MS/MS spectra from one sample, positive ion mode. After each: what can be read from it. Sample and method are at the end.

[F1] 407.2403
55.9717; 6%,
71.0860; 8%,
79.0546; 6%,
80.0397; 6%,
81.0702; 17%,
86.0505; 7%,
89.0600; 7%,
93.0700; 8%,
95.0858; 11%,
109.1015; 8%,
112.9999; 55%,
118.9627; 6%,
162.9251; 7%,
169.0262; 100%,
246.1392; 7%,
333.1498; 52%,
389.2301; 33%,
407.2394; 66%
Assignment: Precursor loses H2O to 389.2301. Low-mass fragments fit 109.1015 C8H13+, 95.0858 C7H11+, 93.0700 C7H9+, 89.0600 C4H9O2+, 81.0702 C6H9+, 79.0546 C6H7+, 71.0860 C5H11+. It comes off at 429 s.

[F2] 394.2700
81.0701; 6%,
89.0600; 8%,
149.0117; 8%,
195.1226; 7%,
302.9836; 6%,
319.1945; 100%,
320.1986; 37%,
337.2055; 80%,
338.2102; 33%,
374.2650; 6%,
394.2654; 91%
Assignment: Low-mass fragments fit 89.0600 C4H9O2+, 81.0701 C6H9+. It comes off at 443 s.

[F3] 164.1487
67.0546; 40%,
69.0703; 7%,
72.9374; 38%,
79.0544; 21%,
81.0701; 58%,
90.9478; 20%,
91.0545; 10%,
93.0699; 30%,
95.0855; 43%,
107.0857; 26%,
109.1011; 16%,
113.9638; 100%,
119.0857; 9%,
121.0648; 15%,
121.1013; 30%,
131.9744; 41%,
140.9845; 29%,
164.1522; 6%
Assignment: No confident match or formula. It comes off at 443 s.

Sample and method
Source: Mus musculus
Acquired on: Q Exactive
Study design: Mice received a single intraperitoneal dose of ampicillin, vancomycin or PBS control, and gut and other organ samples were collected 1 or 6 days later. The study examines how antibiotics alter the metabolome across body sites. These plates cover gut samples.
Run details: extract: methanol-water (1:1); method: reverse phase C18, positive ESI, Q Exactive; material: ileum
Data set: ABX 3D Mouse Plates 1-16
Repository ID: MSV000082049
